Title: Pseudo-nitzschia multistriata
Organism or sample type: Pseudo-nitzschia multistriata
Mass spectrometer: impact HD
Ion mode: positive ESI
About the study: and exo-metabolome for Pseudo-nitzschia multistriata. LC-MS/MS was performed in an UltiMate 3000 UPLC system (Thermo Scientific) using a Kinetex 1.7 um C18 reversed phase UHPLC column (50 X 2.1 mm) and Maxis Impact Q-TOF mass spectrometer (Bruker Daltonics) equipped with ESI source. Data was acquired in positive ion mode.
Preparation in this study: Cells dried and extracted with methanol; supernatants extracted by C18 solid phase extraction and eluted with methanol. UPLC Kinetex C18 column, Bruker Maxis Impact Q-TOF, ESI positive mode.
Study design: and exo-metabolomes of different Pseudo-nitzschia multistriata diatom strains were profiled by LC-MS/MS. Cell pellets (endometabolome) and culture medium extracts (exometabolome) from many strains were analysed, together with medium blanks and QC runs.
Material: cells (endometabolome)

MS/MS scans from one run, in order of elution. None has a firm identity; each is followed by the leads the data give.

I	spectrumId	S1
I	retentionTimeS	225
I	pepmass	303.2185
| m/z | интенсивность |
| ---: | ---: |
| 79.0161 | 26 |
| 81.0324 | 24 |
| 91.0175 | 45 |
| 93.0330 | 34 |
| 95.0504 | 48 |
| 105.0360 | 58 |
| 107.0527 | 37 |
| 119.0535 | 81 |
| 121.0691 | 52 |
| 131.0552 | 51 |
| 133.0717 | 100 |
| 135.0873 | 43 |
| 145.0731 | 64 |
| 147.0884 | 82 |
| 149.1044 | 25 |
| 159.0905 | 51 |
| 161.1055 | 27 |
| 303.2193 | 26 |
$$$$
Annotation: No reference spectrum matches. Formula: undetermined. Fragments with one fitting formula: 93.0330 C6H5O+.

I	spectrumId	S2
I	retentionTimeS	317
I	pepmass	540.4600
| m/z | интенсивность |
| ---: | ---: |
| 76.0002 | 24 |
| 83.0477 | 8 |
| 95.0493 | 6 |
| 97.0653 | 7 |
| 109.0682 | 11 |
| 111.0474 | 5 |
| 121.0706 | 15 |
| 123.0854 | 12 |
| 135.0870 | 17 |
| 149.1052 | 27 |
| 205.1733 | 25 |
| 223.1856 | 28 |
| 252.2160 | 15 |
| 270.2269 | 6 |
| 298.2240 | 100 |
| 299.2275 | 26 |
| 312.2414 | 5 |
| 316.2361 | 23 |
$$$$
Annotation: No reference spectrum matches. Formula: undetermined. Fragments with one fitting formula: 97.0653 C6H9O+, 95.0493 C6H7O+.

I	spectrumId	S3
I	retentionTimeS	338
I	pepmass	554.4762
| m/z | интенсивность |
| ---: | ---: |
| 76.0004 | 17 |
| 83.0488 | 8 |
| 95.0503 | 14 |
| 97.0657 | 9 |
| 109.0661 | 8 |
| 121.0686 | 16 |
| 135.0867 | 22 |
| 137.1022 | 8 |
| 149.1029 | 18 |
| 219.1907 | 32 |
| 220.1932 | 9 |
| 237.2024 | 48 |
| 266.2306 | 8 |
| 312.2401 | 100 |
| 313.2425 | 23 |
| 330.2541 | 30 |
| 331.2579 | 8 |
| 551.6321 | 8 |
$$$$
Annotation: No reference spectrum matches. Formula: undetermined. Fragments with one fitting formula: 83.0488 C5H7O+.

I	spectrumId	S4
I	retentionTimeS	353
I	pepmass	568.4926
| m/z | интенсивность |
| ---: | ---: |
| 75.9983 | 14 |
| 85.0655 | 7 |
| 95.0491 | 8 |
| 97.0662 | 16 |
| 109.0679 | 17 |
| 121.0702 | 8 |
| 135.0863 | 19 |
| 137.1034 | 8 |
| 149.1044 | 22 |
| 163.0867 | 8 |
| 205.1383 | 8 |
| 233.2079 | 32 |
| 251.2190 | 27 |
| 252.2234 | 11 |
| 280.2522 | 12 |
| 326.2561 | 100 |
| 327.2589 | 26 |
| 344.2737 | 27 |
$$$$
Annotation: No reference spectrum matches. Formula: undetermined. Fragments with one fitting formula: 95.0491 C6H7O+.

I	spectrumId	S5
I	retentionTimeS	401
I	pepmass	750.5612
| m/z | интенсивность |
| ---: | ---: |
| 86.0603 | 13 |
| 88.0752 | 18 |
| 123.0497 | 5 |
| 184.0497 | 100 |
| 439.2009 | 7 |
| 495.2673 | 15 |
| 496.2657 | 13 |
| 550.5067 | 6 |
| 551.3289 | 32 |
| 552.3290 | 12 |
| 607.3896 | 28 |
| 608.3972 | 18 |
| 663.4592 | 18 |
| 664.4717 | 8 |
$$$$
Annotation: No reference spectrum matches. Formula: undetermined. Fragments with one fitting formula: 88.0752 C4H10NO+, 86.0603 C4H8NO+.
